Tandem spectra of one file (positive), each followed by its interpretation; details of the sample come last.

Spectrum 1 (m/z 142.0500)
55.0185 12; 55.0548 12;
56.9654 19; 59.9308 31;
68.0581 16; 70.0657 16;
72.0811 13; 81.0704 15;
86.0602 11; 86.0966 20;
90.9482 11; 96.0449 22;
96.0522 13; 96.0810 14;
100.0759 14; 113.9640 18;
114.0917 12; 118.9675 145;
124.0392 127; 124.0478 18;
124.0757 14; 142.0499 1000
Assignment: Ion C6H8NO3+, likely [M+H]+ of C6H7NO3; structure open. It comes off at 0.3 min.

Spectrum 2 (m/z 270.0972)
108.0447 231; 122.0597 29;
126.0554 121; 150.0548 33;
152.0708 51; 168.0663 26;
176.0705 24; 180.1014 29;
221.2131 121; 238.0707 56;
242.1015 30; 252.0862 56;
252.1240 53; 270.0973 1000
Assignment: Best ion formula, uncertain: C12H16NO6+. Confidence 0.86. It comes off at 0.3 min.
Fragment ions: m/z 108.0447 C6H6NO+; m/z 122.0597 C7H8NO+; m/z 126.0554 C6H8NO2+; m/z 150.0548 C8H8NO2+; m/z 152.0708 C8H10NO2+; m/z 168.0663 C8H10NO3+; m/z 176.0705 C10H10NO2+ (loss of C2H6O4); m/z 180.1014 C10H14NO2+ (loss of C2H2O4); m/z 238.0707 C11H12NO5+ (loss of CH4O); m/z 252.0862 C12H14NO5+ (loss of H2O); m/z 270.0973 precursor

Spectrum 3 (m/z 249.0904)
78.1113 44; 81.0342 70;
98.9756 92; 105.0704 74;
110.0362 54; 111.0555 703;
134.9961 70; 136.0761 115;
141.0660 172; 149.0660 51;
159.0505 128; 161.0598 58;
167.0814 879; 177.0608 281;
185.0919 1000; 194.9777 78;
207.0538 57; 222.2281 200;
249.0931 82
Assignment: Ranked ion formulas (unconfirmed): C9H17N2O4S+, score 0.54. The first would be C9H16N2O4S as [M+H]+. Under C9H17N2O4S+: fragments: 185.0919 C8H13N2O3+, 167.0814 C8H11N2O2+, 141.0660 C6H9N2O2+, 136.0761 C8H10NO+, 111.0555 C5H7N2O+, 105.0704 C8H9+, 98.9756 H3O4S+, 81.0342 C5H5O+. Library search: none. It comes off at 0.3 min.

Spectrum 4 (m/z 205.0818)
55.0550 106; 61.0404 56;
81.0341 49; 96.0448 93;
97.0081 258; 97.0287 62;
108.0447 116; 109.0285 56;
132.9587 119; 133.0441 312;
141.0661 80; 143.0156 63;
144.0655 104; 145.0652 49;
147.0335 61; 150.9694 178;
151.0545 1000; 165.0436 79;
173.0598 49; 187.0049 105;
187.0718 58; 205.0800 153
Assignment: Small ions: 144.0655 C6H10NO3+, 141.0661 C6H9N2O2+, 109.0285 C6H5O2+, 97.0287 C5H5O2+, 96.0448 C5H6NO+. No confident formula. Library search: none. It comes off at 0.4 min.

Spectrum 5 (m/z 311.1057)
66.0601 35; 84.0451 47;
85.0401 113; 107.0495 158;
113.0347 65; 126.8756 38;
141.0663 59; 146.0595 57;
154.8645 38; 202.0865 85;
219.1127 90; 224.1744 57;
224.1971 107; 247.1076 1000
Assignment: Ranked ion formulas (unconfirmed): C14H19N2O4S+, score 0.61. The first would be C14H18N2O4S as [M+H]+. Under C14H19N2O4S+: peaks explained: 247.1076 C13H15N2O3+, 219.1127 C12H15N2O2+, 202.0865 C12H12NO2+, 146.0595 C9H8NO+, 141.0663 C6H9N2O2+, 113.0347 C4H5N2O2+, 107.0495 C7H7O+, 85.0401 C3H5N2O+, 84.0451 C4H6NO+. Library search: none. It comes off at 0.5 min.

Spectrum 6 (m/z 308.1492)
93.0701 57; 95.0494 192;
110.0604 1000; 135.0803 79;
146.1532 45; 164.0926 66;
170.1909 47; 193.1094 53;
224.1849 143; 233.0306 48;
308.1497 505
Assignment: Best ion formula, uncertain: C16H22NO5+. Confidence 0.89. It comes off at 0.5 min.
Fragment ions: m/z 93.0701 C7H9+; m/z 95.0494 C6H7O+; m/z 110.0604 C6H8NO+; m/z 135.0803 C9H11O+; m/z 164.0926 C6H14NO4+; m/z 308.1497 precursor
Candidates for C16H21NO5 [M+H]+, with the chance of each: 0.12 COC1CC(NC(C)=O)C2OC(c3ccccc3)OCC2O1; 0.88 none of these

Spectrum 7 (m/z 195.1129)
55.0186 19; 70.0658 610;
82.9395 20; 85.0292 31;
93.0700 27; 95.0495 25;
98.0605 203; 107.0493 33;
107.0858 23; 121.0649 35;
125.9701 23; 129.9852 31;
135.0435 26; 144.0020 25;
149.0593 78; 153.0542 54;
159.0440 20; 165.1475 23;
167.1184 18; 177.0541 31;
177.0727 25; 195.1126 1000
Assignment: Tentatively O=C1C2CCCN2C(=O)C2CCCN12 or a related isomer (C10H14N2O2, [M+H]+). Confidence 0.63. It comes off at 0.6 min.
Fragment ions: m/z 70.0658 C4H8N+; m/z 85.0292 C4H5O2+; m/z 93.0700 C7H9+; m/z 95.0495 C6H7O+; m/z 98.0605 C5H8NO+ (loss of C5H7NO); m/z 107.0493 C7H7O+ (loss of C3H8N2O); m/z 121.0649 C8H9O+ (loss of C2H6N2O); m/z 135.0435 C8H7O2+ (loss of C2H8N2); m/z 149.0593 C9H9O2+ (loss of CH6N2); m/z 195.1126 precursor
Candidates for C10H14N2O2 [M+H]+, with the chance of each: 0.63 O=C1C2CCCN2C(=O)C2CCCN12; 0.37 none of these

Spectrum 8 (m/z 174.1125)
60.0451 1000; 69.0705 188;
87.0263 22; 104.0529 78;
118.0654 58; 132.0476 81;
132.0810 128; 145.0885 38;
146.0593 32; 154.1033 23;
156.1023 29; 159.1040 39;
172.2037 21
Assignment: Ion C8H16NO3+, likely [M+H]+ of C8H15NO3; structure open. Likely class: Carboxylic acids and derivatives. Confidence 0.90. It comes off at 0.8 min.
Fragment ions: m/z 60.0451 C2H6NO+; m/z 69.0705 C5H9+

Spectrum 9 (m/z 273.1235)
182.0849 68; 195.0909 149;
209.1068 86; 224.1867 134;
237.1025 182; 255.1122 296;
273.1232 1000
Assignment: Ion C15H17N2O3+, likely [M+H]+ of C15H16N2O3; structure open. It comes off at 1.1 min.

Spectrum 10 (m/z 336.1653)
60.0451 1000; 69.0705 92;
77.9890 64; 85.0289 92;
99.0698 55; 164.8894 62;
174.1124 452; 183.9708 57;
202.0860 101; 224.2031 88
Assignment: Best ion formula, uncertain: C14H26NO8+. Confidence 0.69. It comes off at 1.2 min.
Fragment ions: m/z 60.0451 C2H6NO+; m/z 69.0705 C5H9+; m/z 85.0289 C4H5O2+; m/z 174.1124 C8H16NO3+; m/z 202.0860 C12H12NO2+

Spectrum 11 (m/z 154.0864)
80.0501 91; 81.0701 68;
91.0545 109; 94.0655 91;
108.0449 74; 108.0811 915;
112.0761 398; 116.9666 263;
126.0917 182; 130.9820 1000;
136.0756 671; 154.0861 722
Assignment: Ion formula C8H12NO2+; adduct and structure open. Confidence 0.98. It comes off at 1.2 min.
Fragment ions: m/z 80.0501 C5H6N+ (loss of C3H6O2); m/z 81.0701 C6H9+ (loss of C2H3NO2); m/z 91.0545 C7H7+ (loss of CH5NO2); m/z 94.0655 C6H8N+ (loss of C2H4O2); m/z 108.0449 C6H6NO+ (loss of C2H6O); m/z 108.0811 C7H10N+ (loss of CH2O2); m/z 112.0761 C6H10NO+ (loss of C2H2O); m/z 126.0917 C7H12NO+ (loss of CO); m/z 136.0756 C8H10NO+ (loss of H2O); m/z 154.0861 precursor

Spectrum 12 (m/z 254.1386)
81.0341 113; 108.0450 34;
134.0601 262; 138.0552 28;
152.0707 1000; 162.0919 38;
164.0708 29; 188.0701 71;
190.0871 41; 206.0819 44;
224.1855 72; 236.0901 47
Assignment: Ion C13H20NO4+, likely [M+H]+ of C13H19NO4; structure open. Confidence 0.72. It comes off at 1.6 min.
Fragment ions: m/z 81.0341 C5H5O+; m/z 134.0601 C8H8NO+; m/z 152.0707 C8H10NO2+; m/z 188.0701 C11H10NO2+ (loss of C2H10O2); m/z 190.0871 C11H12NO2+ (loss of C2H8O2); m/z 206.0819 C11H12NO3+ (loss of C2H8O)

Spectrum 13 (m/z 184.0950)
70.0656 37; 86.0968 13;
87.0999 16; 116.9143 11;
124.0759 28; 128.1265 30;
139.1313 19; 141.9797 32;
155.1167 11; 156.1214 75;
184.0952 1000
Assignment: Small ions: 124.0759 C7H10NO+, 86.0968 C5H12N+, 70.0656 C4H8N+. No confident formula. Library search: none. It comes off at 1.7 min.

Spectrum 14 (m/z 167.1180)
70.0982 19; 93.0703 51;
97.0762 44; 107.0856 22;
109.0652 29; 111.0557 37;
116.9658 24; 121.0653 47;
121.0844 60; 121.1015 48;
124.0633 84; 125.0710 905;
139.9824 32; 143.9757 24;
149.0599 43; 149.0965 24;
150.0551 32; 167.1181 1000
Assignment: [M+H]+ of C9H14N2O, probably 3-Isobutyl-2-methoxypyrazine, COc1nccnc1CC(C)C. Likely class: Diazines. Confidence 0.72. It comes off at 2.1 min.
Fragment ions: m/z 93.0703 C7H9+ (loss of C2H6N2O); m/z 97.0762 C5H9N2+ (loss of C4H6O); m/z 111.0557 C5H7N2O+ (*c1nccnc1OC); m/z 121.0653 C8H9O+ (loss of CH6N2); m/z 125.0710 C6H9N2O+ (loss of C3H6); m/z 167.1181 precursor
Candidates for C9H14N2O [M+H]+, with the chance of each: 0.72 3-Isobutyl-2-methoxypyrazine, COc1nccnc1CC(C)C; 0.04 5-methyl-3-(2-methylpropyl)-1H-pyrazin-2-one, Cc1c[nH]c(=O)c(CC(C)C)n1; 0.24 none of these

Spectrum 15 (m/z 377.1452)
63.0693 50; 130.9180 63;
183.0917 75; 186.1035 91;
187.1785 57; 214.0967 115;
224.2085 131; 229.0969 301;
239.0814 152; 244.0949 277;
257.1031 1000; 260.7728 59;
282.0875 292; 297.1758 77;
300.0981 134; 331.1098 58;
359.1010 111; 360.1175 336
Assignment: [M+H]+ of C17H20N4O6, probably Riboflavin, Cc1cc2nc3c(=O)[nH]c(=O)nc-3n(CC(O)C(O)C(O)CO)c2cc1C. Likely class: Pteridines and derivatives. Confidence 0.79. It comes off at 2.5 min.
Fragment ions: m/z 183.0917 C12H11N2+; m/z 186.1035 C11H12N3+; m/z 229.0969 C13H13N2O2+; m/z 239.0814 C14H11N2O2+; m/z 244.0949 C11H16O6+•; m/z 282.0875 C15H12N3O3+ (loss of C2H9NO3); m/z 300.0981 C15H14N3O4+ (loss of C2H7NO2)
Candidates for C17H20N4O6 [M+H]+, with the chance of each: 0.79 Riboflavin, Cc1cc2nc3c(=O)[nH]c(=O)nc-3n(CC(O)C(O)C(O)CO)c2cc1C; 0.21 none of these

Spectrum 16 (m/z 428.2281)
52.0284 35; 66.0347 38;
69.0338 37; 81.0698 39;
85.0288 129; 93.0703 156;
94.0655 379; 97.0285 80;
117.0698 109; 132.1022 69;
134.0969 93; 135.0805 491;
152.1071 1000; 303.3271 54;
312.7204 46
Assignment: Best ion formula, uncertain: C21H34NO8+. The call may need more than this one scan. Confidence 0.59. It comes off at 2.5 min.
Fragment ions: m/z 85.0288 C4H5O2+; m/z 93.0703 C7H9+; m/z 97.0285 C5H5O2+; m/z 117.0698 C9H9+; m/z 135.0805 C9H11O+; m/z 152.1071 C9H14NO+

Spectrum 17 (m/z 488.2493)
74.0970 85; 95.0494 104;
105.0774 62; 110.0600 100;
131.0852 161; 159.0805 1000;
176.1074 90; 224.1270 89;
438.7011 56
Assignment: Small ions: 131.0852 C10H11+, 110.0600 C6H8NO+, 95.0494 C6H7O+, 74.0970 C4H12N+. No confident formula. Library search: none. It comes off at 2.7 min.

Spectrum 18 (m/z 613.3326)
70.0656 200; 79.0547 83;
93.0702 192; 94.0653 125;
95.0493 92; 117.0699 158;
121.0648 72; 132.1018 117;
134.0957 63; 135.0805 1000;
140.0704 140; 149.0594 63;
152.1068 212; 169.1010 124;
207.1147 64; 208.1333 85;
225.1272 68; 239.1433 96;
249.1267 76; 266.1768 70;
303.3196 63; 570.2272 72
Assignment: Small ions: 169.1010 C13H13+, 135.0805 C9H11O+, 132.1018 C6H14NO2+, 121.0648 C8H9O+, 117.0699 C9H9+, 95.0493 C6H7O+, 94.0653 C6H8N+, 93.0702 C7H9+, 79.0547 C6H7+, 70.0656 C4H8N+. No confident formula. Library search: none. It comes off at 2.7 min.

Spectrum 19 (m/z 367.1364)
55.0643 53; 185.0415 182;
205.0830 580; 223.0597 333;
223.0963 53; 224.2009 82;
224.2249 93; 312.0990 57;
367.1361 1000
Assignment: Tentatively Dihydroconiferin, COc1cc(CCCO)ccc1OC1OC(CO)C(O)C(O)C1O or a related isomer (C16H24O8, [M+Na]+). Confidence 0.64. It comes off at 2.7 min.
Fragment ions: m/z 185.0415 C6H10NaO5+; m/z 205.0830 C10H14NaO3+; m/z 223.0597 C11H11O5+; m/z 223.0963 C12H15O4+; m/z 367.1361 precursor
Candidates for C16H24O8 [M+Na]+, with the chance of each: 0.34 Dihydroconiferin, COc1cc(CCCO)ccc1OC1OC(CO)C(O)C(O)C1O; 0.66 none of these

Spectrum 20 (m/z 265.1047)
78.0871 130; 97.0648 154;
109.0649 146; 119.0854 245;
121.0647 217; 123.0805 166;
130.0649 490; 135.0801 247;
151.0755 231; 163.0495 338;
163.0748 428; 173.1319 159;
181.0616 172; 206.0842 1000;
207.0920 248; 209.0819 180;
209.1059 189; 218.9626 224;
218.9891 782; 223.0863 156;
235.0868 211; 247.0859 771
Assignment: Small ions: 130.0649 C9H8N+, 123.0805 C8H11O+, 121.0647 C8H9O+, 119.0854 C9H11+, 109.0649 C7H9O+, 97.0648 C6H9O+. No confident formula. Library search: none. It comes off at 3.0 min.

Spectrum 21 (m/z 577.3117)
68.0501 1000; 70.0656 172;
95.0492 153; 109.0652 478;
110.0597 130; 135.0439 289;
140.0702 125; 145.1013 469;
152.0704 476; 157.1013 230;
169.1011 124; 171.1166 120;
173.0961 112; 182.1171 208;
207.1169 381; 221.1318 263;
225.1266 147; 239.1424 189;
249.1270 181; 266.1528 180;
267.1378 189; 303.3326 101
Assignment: Best ion formula, uncertain: C30H45N2O9+. Confidence 0.72. It comes off at 3.0 min.
Fragment ions: m/z 68.0501 C4H6N+; m/z 70.0656 C4H8N+; m/z 95.0492 C6H7O+; m/z 109.0652 C7H9O+; m/z 110.0597 C6H8NO+; m/z 135.0439 C8H7O2+; m/z 140.0702 C7H10NO2+; m/z 145.1013 C11H13+; m/z 152.0704 C8H10NO2+; m/z 157.1013 C12H13+; m/z 169.1011 C13H13+; m/z 171.1166 C13H15+; m/z 173.0961 C12H13O+; m/z 182.1171 C10H16NO2+; m/z 207.1169 C16H15+; m/z 249.1270 C18H17O+; m/z 267.1378 C18H19O2+

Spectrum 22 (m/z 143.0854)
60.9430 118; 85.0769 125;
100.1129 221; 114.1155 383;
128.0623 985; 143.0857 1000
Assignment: Best ion formula, uncertain: C11H11+. Confidence 0.89. It comes off at 3.0 min.
Fragment ions: m/z 128.0623 C10H8+•; m/z 143.0857 precursor

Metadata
Listed for the study as a whole: Botrytis cinerea, Bacillus subtilis
Instrument: Q Exactive HF
Sample: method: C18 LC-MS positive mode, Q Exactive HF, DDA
Dataset: Botrytis-Bacillus - Interaction
